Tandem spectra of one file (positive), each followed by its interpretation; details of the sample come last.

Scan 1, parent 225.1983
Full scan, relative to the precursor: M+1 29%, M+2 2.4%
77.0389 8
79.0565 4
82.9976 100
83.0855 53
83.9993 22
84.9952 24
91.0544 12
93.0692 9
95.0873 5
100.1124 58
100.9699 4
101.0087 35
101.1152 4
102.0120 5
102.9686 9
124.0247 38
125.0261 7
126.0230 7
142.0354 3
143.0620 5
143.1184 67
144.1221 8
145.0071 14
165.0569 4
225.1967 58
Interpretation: Best ion formula, uncertain: C13H25N2O+. The call may need more than this one scan. RT 216 s.

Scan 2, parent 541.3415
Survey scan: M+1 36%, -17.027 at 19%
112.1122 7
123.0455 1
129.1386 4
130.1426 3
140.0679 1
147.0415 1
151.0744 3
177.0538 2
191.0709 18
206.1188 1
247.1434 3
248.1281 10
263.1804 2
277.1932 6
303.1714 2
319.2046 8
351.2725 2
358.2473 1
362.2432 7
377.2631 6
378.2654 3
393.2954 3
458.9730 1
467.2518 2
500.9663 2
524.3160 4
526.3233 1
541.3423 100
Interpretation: Tentative formulas, best first: C27H49N4O5S+ (score 0.16, explains 89%). Precursor loses NH3 to 524.3160. By mass alone: 129.1386 C7H17N2+, 123.0455 C7H7O2+, 112.1122 C7H14N+. RT 208 s.

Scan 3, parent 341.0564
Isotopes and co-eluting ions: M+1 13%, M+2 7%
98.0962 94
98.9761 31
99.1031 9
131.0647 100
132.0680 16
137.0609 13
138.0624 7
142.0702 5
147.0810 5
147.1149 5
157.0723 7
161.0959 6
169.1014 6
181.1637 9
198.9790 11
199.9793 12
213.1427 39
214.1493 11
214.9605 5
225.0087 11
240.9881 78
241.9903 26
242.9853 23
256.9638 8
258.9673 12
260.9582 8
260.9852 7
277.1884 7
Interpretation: By mass alone: 98.0962 C6H12N+. RT 211 s.

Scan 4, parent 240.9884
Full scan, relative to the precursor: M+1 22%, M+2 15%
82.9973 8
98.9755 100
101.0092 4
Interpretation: Likely inorganic or metal-containing ion. RT 206 s.

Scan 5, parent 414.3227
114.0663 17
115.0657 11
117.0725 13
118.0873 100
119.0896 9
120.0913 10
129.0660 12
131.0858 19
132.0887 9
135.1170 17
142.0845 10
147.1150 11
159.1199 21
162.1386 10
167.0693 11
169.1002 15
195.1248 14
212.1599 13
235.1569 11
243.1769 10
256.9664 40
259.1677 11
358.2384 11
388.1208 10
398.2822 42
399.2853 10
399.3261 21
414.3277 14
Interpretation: By mass alone: 135.1170 C10H15+, 131.0858 C10H11+, 129.0660 C5H9N2O2+, 118.0873 C5H12NO2+. The spectrum may be mixed. RT 225 s.

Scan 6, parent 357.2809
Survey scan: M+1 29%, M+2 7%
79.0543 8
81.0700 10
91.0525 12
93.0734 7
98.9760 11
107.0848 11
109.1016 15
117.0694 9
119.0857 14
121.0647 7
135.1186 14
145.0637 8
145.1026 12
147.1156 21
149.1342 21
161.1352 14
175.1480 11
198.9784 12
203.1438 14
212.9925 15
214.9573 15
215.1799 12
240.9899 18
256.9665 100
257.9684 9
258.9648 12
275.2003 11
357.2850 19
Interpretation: Best ion formula, uncertain: C24H37O2+. Much of the strong signal is not assigned to this ion. RT 206 s.

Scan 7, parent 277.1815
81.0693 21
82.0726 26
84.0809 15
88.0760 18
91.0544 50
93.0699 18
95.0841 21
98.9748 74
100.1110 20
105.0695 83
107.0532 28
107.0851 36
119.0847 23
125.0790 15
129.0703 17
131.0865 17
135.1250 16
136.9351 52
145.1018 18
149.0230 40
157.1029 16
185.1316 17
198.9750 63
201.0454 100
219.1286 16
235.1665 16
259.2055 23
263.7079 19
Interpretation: By mass alone: 145.1018 C11H13+, 131.0865 C10H11+, 129.0703 C10H9+, 93.0699 C7H9+, 91.0544 C7H7+. Commonly read as 91.0544 (benzyl or tropylium), though other structures fit. The spectrum may be mixed. RT 218 s.

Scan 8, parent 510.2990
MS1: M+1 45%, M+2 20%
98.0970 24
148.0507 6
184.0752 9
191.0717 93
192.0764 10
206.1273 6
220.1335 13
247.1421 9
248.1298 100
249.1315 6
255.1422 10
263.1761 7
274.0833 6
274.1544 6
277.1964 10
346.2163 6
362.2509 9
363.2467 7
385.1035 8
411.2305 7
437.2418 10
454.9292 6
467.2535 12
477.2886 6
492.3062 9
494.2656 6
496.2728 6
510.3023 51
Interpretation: Tentative formulas, best first: C29H40N3O5+ (score 0.16, explains 80%). By mass alone: 98.0970 C6H12N+. RT 208 s.

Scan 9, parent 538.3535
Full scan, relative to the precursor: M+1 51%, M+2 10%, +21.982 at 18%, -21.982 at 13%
104.1070 100 C5H14NO+
105.1090 9
123.0876 6
129.1408 5
135.0803 6 C9H11O+
135.1176 5 C10H15+
145.1065 9
146.1101 6
173.0837 5
184.0779 6
223.0375 5 C7H12O6P+
225.1113 6
248.1347 7
250.1491 5
255.0673 8
258.1113 54 C8H21NO6P+
259.1201 10
269.0804 8
285.0838 6
319.1946 6
387.1301 7
447.2592 6
467.2564 5
469.3238 5
494.2628 5
499.3374 7
522.3255 6
538.3489 30 C26H53NO8P+ (precursor)
Interpretation: Best ion formula, uncertain: C26H53NO8P+. Likely class: Glycerophospholipids. RT 222 s.

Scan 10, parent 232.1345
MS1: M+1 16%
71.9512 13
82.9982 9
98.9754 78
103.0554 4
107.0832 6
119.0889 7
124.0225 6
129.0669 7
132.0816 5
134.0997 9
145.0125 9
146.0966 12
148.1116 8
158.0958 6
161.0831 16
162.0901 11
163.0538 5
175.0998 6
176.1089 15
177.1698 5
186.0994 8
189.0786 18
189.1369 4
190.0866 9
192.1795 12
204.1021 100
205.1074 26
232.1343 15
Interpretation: Composition C14H18NO2+; not identified further. RT 206 s.

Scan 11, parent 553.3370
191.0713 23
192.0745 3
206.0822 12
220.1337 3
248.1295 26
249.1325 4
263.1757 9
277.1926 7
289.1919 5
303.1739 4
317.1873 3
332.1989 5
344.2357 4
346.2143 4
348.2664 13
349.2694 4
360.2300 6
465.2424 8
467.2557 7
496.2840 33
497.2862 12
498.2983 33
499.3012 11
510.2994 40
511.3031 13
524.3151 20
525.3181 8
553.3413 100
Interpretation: Unassigned. The spectrum may be mixed. RT 213 s.

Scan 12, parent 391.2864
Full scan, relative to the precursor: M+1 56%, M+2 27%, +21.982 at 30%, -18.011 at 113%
91.0546 8 C7H7+
117.0693 8 C9H9+
131.0865 21 C10H11+
133.1009 9 C10H13+
135.1206 11
143.0851 15 C11H11+
145.1020 64 C11H13+
146.1038 11
147.1165 18 C11H15+
149.1335 16 C11H17+
159.1172 13 C12H15+
161.1302 9
163.1125 9 C11H15O+
171.1175 9 C13H15+
173.1340 10 C13H17+
187.1501 8
199.1491 12 C15H19+
201.1672 11
213.1667 22
215.1790 15 C16H23+
309.2599 100 C23H33+
310.2639 23
319.2450 9 C24H31+
320.2505 11 C24H32+•
337.2551 24 C24H33O+
355.2671 44
356.2682 13
374.2767 27
Interpretation: [M+H]+ of C24H38O4; best candidate, uncertain: 12-Ketolithocholic acid, CC(CCC(=O)O)C1CCC2C3CCC4CC(O)CCC4(C)C3CC(=O)C12C. RT 219 s.
Chance of each structure for C24H38O4 [M+H]+: 0.61 12-Ketolithocholic acid, CC(CCC(=O)O)C1CCC2C3CCC4CC(O)CCC4(C)C3CC(=O)C12C; 0.04 3beta-Hydroxy-11-oxo-5beta-cholan-24-oic Acid, CC(CCC(=O)O)C1CCC2C3CCC4CC(O)CCC4(C)C3C(=O)CC12C; 0.04 7beta-Hydroxy-12-oxo-5beta-cholan-24-oic Acid, CC(CCC(=O)O)C1CCC2C3C(O)CC4CCCCC4(C)C3CC(=O)C12C; 0.03 3a,7k-chenodeoxy-cholic-acid, CC(CCC(=O)O)C1CCC2C3C(=O)CC4CC(O)CCC4(C)C3CCC12C; 0.28 other

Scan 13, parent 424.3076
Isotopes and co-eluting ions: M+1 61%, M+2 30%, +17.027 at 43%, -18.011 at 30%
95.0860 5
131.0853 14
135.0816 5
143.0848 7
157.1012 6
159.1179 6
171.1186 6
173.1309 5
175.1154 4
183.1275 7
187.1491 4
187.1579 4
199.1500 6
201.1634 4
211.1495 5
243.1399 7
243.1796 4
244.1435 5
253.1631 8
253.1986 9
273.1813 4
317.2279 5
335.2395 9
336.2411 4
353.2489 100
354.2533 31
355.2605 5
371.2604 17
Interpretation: By mass alone: 159.1179 C12H15+, 157.1012 C12H13+, 131.0853 C10H11+, 95.0860 C7H11+. RT 226 s.

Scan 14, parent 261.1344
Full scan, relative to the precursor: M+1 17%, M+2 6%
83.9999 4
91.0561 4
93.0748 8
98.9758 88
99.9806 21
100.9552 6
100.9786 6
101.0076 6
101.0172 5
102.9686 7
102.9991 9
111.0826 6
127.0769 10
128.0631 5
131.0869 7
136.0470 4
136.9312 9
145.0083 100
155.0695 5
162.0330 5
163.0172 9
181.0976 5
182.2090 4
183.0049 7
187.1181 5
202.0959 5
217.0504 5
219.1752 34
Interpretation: By mass alone: 127.0769 C7H11O2+. RT 202 s.

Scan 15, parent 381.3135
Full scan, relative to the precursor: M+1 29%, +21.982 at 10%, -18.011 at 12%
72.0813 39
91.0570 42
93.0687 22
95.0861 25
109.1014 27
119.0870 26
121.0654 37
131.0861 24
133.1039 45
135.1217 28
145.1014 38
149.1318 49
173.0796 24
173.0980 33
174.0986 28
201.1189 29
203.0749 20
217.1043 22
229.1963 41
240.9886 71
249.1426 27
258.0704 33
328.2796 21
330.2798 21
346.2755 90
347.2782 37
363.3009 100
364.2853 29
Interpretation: Best ion formula, uncertain: C22H41N2O3+. RT 222 s.

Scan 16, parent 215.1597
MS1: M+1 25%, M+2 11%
71.9519 6
74.0960 100 C4H12N+ (*N(CC)CC)
75.1004 7
82.9980 7
83.0855 40 C6H11+ (*C1CCCCC1)
88.0217 77 C3H6NS+
89.0263 5
90.0170 5
98.9749 3
116.0531 43 C5H10NS+ (*C(=S)N(CC)CC)
142.0680 4
145.0082 5
Interpretation: [M+H]+ of C11H22N2S, probably 3-cyclohexyl-1,1-diethylthiourea, CCN(CC)C(=S)NC1CCCCC1. Likely class: Thioureas. RT 211 s.
Chance of each structure for C11H22N2S [M+H]+: 0.74 3-cyclohexyl-1,1-diethylthiourea, CCN(CC)C(=S)NC1CCCCC1; 0.26 other

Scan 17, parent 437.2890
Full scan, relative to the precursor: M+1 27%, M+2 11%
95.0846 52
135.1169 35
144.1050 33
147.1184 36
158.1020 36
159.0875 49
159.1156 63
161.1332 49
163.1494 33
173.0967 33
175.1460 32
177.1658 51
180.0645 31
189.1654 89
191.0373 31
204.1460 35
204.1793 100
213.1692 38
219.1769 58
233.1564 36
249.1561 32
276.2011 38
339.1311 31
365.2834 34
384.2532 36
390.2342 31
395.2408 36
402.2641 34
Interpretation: Composition C20H41N2O8+; not identified further. Another ion of the same compound would help confirm this. RT 203 s.

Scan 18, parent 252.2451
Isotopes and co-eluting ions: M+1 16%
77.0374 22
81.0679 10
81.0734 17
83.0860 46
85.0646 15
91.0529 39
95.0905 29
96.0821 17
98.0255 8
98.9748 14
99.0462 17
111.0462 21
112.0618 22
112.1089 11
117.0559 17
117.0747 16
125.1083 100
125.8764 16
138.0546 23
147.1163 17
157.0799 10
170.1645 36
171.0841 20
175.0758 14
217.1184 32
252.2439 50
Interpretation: By mass alone: 125.1083 C7H13N2+, 96.0821 C6H10N+, 83.0860 C6H11+. RT 208 s.

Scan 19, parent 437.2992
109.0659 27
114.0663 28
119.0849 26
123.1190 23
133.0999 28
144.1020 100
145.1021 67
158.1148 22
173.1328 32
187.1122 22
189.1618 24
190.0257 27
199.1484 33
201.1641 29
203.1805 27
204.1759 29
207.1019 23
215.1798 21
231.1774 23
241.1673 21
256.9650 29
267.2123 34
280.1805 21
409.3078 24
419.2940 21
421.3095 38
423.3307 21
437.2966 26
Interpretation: By mass alone: 173.1328 C13H17+, 145.1021 C11H13+, 109.0659 C7H9O+. RT 206 s.
